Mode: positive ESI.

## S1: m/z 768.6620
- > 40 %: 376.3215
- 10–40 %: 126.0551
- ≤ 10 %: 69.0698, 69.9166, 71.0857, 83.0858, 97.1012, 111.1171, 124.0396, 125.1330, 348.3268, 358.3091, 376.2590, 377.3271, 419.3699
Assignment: Tentative composition C48H86N3O4+. It comes off at 1385 s.
Peaks:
83.0858 C6H11+
97.1012 C7H13+
111.1171 C8H15+
124.0396 C6H6NO2+
126.0551 C6H8NO2+
348.3268 C23H42NO+
376.2590 C21H34N3O3+
376.3215 C24H42NO2+

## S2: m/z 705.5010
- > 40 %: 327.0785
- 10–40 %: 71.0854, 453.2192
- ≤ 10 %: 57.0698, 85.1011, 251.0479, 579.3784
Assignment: Tentative composition C45H70O4P+. It comes off at 1431 s.
Peaks:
57.0698 C4H9+
71.0854 C5H11+
85.1011 C6H13+
327.0785 C18H16O4P+
453.2192 C27H34O4P+
Possible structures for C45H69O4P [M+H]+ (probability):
tris(2-nonylphenyl) phosphate, CCCCCCCCCc1ccccc1OP(=O)(Oc1ccccc1CCCCCCCCC)Oc1ccccc1CCCCCCCCC, p=0.09
tris[2-(7-methyloctyl)phenyl] phosphate, CC(C)CCCCCCc1ccccc1OP(=O)(Oc1ccccc1CCCCCCC(C)C)Oc1ccccc1CCCCCCC(C)C, p=0.07
tris(4-nonylphenyl) phosphate, CCCCCCCCCc1ccc(OP(=O)(Oc2ccc(CCCCCCCCC)cc2)Oc2ccc(CCCCCCCCC)cc2)cc1, p=0.07
CCCCCCC(C)(C)c1ccc(OP(=O)(Oc2ccc(C(C)(C)CCCCCC)cc2)Oc2ccc(C(C)(C)CCCCCC)cc2)cc1 (in silico), p=0.04
none of these, p=0.73

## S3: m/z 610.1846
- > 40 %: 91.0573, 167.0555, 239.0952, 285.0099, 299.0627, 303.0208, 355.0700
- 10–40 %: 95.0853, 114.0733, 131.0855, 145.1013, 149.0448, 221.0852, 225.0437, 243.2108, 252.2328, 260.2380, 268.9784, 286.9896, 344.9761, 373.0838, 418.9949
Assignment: Reads as siloxane background ion. It comes off at 1360 s.

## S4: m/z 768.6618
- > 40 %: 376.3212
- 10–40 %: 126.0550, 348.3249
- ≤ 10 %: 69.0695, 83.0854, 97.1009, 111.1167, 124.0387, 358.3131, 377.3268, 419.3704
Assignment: Tentative composition C48H86N3O4+. It comes off at 1381 s.
Peaks:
69.0695 C5H9+
83.0854 C6H11+
97.1009 C7H13+
111.1167 C8H15+
124.0387 C6H6NO2+
126.0550 C6H8NO2+
376.3212 C24H42NO2+

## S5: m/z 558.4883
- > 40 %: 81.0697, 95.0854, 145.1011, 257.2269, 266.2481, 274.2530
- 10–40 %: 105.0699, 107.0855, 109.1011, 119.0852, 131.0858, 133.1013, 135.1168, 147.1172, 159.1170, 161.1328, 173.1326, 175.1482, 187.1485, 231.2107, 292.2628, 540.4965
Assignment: Tentatively the lipid Cer 36:5;O2 (C36H63NO3, [M+H]+). It comes off at 1388 s.
Peaks:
81.0697 C6H9+
95.0854 C7H11+
105.0699 C8H9+
107.0855 C8H11+
109.1011 C8H13+
119.0852 C9H11+
131.0858 C10H11+
133.1013 C10H13+
135.1168 C10H15+
145.1011 C11H13+
147.1172 C11H15+
159.1170 C12H15+
161.1328 C12H17+
173.1326 C13H17+
175.1482 C13H19+
187.1485 C14H19+
231.2107 C17H27+
257.2269 C19H29+
266.2481 C17H32NO+
274.2530 C19H32N+
292.2628 C19H34NO+

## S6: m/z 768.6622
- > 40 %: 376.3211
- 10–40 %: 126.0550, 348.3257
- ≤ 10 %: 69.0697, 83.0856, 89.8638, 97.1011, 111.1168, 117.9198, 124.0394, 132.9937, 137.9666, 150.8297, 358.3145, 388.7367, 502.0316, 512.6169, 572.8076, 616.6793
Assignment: Tentative composition C48H86N3O4+. It comes off at 1399 s.
Peaks:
83.0856 C6H11+
97.1011 C7H13+
126.0550 C6H8NO2+
348.3257 C23H42NO+
376.3211 C24H42NO2+

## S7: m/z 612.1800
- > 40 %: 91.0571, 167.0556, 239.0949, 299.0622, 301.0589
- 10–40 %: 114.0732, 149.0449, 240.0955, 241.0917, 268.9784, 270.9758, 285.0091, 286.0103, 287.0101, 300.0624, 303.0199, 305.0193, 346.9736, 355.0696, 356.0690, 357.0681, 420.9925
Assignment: Reads as siloxane background ion. This scan alone may not settle the call. It comes off at 1353 s.

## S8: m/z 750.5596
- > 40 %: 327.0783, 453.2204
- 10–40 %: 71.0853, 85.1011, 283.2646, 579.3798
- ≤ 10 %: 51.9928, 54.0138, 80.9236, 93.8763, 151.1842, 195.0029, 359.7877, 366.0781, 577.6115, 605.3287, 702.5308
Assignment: By mass alone: 85.1011 C6H13+, 71.0853 C5H11+. It comes off at 1407 s.

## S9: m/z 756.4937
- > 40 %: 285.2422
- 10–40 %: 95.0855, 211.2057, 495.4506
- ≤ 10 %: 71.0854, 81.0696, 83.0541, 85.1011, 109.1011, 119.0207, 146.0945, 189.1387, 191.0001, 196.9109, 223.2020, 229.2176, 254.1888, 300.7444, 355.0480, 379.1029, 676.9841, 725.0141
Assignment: Probably SQDG 28:0, C37H70O12S, as [M+NH4]+. It comes off at 1421 s.
Peaks:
71.0854 C5H11+
81.0696 C6H9+
85.1011 C6H13+
95.0855 C7H11+
109.1011 C8H13+
191.0001 C6H7O5S+
211.2057 C14H27O+
285.2422 C17H33O3+

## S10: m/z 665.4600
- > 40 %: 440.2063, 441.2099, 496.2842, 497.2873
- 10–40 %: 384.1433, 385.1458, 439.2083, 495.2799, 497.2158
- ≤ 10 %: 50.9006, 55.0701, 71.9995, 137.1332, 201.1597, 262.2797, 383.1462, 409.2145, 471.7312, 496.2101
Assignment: Tentative composition C42H64O4P+. What was isolated is the M+2 isotope of that ion. It comes off at 1377 s.

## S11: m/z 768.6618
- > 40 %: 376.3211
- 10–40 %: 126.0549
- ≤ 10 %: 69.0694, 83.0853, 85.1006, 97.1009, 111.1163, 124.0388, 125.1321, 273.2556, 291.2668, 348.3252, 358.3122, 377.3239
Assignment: Tentative composition C48H86N3O4+. It comes off at 1370 s.
Peaks:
83.0853 C6H11+
97.1009 C7H13+
111.1163 C8H15+
124.0388 C6H6NO2+
126.0549 C6H8NO2+
348.3252 C23H42NO+
376.3211 C24H42NO2+

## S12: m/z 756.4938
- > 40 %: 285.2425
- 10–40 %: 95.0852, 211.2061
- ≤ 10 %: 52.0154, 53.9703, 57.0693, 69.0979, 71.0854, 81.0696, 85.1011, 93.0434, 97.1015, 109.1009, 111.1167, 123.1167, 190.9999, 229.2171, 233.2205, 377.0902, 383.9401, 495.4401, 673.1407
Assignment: Probably SQDG 28:0, C37H70O12S, as [M+NH4]+. It comes off at 1424 s.
Peaks:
71.0854 C5H11+
81.0696 C6H9+
85.1011 C6H13+
95.0852 C7H11+
109.1009 C8H13+
111.1167 C8H15+
123.1167 C9H15+
211.2061 C14H27O+
229.2171 C14H29O2+
285.2425 C17H33O3+
495.4401 C31H59O4+

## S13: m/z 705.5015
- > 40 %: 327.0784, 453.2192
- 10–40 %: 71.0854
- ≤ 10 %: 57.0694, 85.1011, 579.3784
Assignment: Tentative composition C45H70O4P+. It comes off at 1384 s.
Peaks:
71.0854 C5H11+
85.1011 C6H13+
327.0784 C18H16O4P+
453.2192 C27H34O4P+
Possible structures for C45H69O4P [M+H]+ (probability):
tris(2-nonylphenyl) phosphate, CCCCCCCCCc1ccccc1OP(=O)(Oc1ccccc1CCCCCCCCC)Oc1ccccc1CCCCCCCCC, p=0.09
tris[2-(7-methyloctyl)phenyl] phosphate, CC(C)CCCCCCc1ccccc1OP(=O)(Oc1ccccc1CCCCCCC(C)C)Oc1ccccc1CCCCCCC(C)C, p=0.07
tris(4-nonylphenyl) phosphate, CCCCCCCCCc1ccc(OP(=O)(Oc2ccc(CCCCCCCCC)cc2)Oc2ccc(CCCCCCCCC)cc2)cc1, p=0.07
CCCCCCC(C)(C)c1ccc(OP(=O)(Oc2ccc(C(C)(C)CCCCCC)cc2)Oc2ccc(C(C)(C)CCCCCC)cc2)cc1 (in silico), p=0.04
none of these, p=0.73

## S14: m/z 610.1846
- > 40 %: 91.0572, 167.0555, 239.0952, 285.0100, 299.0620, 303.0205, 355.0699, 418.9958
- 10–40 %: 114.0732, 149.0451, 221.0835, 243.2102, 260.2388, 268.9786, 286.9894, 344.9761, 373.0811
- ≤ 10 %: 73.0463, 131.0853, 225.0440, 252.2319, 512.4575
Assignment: Reads as siloxane background ion. It comes off at 1351 s.

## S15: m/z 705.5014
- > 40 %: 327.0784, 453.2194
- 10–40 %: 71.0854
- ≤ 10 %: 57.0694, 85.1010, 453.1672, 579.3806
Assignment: Tentative composition C45H70O4P+. Likely class: Organic phosphoric acids and derivatives. It comes off at 1385 s.
Peaks:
71.0854 C5H11+
85.1010 C6H13+
327.0784 C18H16O4P+
453.2194 C27H34O4P+
Possible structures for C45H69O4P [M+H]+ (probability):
tris(2-nonylphenyl) phosphate, CCCCCCCCCc1ccccc1OP(=O)(Oc1ccccc1CCCCCCCCC)Oc1ccccc1CCCCCCCCC, p=0.09
tris[2-(7-methyloctyl)phenyl] phosphate, CC(C)CCCCCCc1ccccc1OP(=O)(Oc1ccccc1CCCCCCC(C)C)Oc1ccccc1CCCCCCC(C)C, p=0.07
tris(4-nonylphenyl) phosphate, CCCCCCCCCc1ccc(OP(=O)(Oc2ccc(CCCCCCCCC)cc2)Oc2ccc(CCCCCCCCC)cc2)cc1, p=0.07
CCCCCCC(C)(C)c1ccc(OP(=O)(Oc2ccc(C(C)(C)CCCCCC)cc2)Oc2ccc(C(C)(C)CCCCCC)cc2)cc1 (in silico), p=0.04
none of these, p=0.73

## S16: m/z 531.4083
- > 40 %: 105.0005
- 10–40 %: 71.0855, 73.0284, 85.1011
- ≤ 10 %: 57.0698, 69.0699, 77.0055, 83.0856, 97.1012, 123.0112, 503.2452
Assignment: [M+H]+ of C30H58O5S; probably CCCCCCCCCCCCOC(=O)CCSCCC(=O)OCCCCCCC(O)CCCCC or a near isomer. Likely class: Carboxylic acids and derivatives. It comes off at 1393 s.
Peaks:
57.0698 C4H9+
71.0855 C5H11+
73.0284 C3H5O2+
77.0055 C2H5OS+
85.1011 C6H13+
97.1012 C7H13+
105.0005 C3H5O2S+
123.0112 C3H7O3S+
Possible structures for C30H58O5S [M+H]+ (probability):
Didodecyl 3,3'-sulphinylbispropionate, CCCCCCCCCCCCOC(=O)CC[S+]([O-])CCC(=O)OCCCCCCCCCCCC, p=0.30
CCCCCCCCCCCCOC(=O)CCSCCC(=O)OCCCCCCC(O)CCCCC, p=0.05
CCCCCCCCCCCCOC(=O)CCSCC(O)C(=O)OCCCCCCCCCCCC, p=0.04
CC(C)CCCCCCCCCOC(=O)CC[S+]([O-])CCC(=O)OCCCCCCCCCC(C)C (in silico), p=0.03
CCCCCCCCCCCCOC(=O)CCSCCC(=O)OCCCCCCCCCCCCO (in silico), p=0.03
none of these, p=0.55

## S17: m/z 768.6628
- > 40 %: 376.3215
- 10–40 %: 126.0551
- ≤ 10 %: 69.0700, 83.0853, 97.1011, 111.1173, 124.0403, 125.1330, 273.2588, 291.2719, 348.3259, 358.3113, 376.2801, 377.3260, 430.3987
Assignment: By mass alone: 126.0551 C6H8NO2+, 111.1173 C8H15+, 97.1011 C7H13+, 83.0853 C6H11+. It comes off at 1350 s.

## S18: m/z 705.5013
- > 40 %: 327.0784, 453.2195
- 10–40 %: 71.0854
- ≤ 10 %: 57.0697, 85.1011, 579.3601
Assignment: Tentative composition C45H70O4P+. Likely class: Organic phosphoric acids and derivatives. It comes off at 1396 s.
Peaks:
71.0854 C5H11+
85.1011 C6H13+
327.0784 C18H16O4P+
453.2195 C27H34O4P+
579.3601 C36H52O4P+ (C9H18 lost)
Possible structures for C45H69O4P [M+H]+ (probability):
tris(2-nonylphenyl) phosphate, CCCCCCCCCc1ccccc1OP(=O)(Oc1ccccc1CCCCCCCCC)Oc1ccccc1CCCCCCCCC, p=0.09
tris[2-(7-methyloctyl)phenyl] phosphate, CC(C)CCCCCCc1ccccc1OP(=O)(Oc1ccccc1CCCCCCC(C)C)Oc1ccccc1CCCCCCC(C)C, p=0.07
tris(4-nonylphenyl) phosphate, CCCCCCCCCc1ccc(OP(=O)(Oc2ccc(CCCCCCCCC)cc2)Oc2ccc(CCCCCCCCC)cc2)cc1, p=0.07
CCCCCCC(C)(C)c1ccc(OP(=O)(Oc2ccc(C(C)(C)CCCCCC)cc2)Oc2ccc(C(C)(C)CCCCCC)cc2)cc1 (in silico), p=0.04
none of these, p=0.73

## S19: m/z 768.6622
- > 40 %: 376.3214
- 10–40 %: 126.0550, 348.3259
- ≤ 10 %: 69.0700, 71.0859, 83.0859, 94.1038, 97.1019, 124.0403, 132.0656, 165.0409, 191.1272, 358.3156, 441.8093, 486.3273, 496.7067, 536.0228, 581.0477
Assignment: Tentative composition C48H86N3O4+. It comes off at 1395 s.
Peaks:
69.0700 C5H9+
83.0859 C6H11+
97.1019 C7H13+
126.0550 C6H8NO2+
348.3259 C23H42NO+
376.3214 C24H42NO2+

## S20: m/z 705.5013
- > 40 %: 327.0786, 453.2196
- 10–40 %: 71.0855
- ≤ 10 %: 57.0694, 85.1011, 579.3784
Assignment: Tentative composition C45H70O4P+. Likely class: Organic phosphoric acids and derivatives. It comes off at 1394 s.
Peaks:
71.0855 C5H11+
85.1011 C6H13+
327.0786 C18H16O4P+
453.2196 C27H34O4P+
Possible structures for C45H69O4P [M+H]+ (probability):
tris(2-nonylphenyl) phosphate, CCCCCCCCCc1ccccc1OP(=O)(Oc1ccccc1CCCCCCCCC)Oc1ccccc1CCCCCCCCC, p=0.09
tris[2-(7-methyloctyl)phenyl] phosphate, CC(C)CCCCCCc1ccccc1OP(=O)(Oc1ccccc1CCCCCCC(C)C)Oc1ccccc1CCCCCCC(C)C, p=0.07
tris(4-nonylphenyl) phosphate, CCCCCCCCCc1ccc(OP(=O)(Oc2ccc(CCCCCCCCC)cc2)Oc2ccc(CCCCCCCCC)cc2)cc1, p=0.07
CCCCCCC(C)(C)c1ccc(OP(=O)(Oc2ccc(C(C)(C)CCCCCC)cc2)Oc2ccc(C(C)(C)CCCCCC)cc2)cc1 (in silico), p=0.04
none of these, p=0.73

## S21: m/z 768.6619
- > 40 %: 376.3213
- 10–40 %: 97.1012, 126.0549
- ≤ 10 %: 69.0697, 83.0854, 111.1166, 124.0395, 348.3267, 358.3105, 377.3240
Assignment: Tentative composition C48H86N3O4+. It comes off at 1361 s.
Peaks:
69.0697 C5H9+
83.0854 C6H11+
97.1012 C7H13+
111.1166 C8H15+
124.0395 C6H6NO2+
126.0549 C6H8NO2+
348.3267 C23H42NO+
358.3105 C24H40NO+
376.3213 C24H42NO2+

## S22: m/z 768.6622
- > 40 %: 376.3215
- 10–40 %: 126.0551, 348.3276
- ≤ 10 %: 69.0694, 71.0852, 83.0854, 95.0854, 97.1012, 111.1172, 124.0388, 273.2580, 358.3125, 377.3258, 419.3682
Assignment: Tentative composition C48H86N3O4+. It comes off at 1359 s.
Peaks:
83.0854 C6H11+
97.1012 C7H13+
111.1172 C8H15+
126.0551 C6H8NO2+
376.3215 C24H42NO2+

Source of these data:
Source given for the study: environmental samples
Mass spectrometer: Q Exactive
Preparation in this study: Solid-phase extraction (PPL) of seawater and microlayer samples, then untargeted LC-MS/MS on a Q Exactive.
Setting: seaspray mesocosm
Extract: solid-phase extraction (PPL)
Material: total organic matter
Dataset: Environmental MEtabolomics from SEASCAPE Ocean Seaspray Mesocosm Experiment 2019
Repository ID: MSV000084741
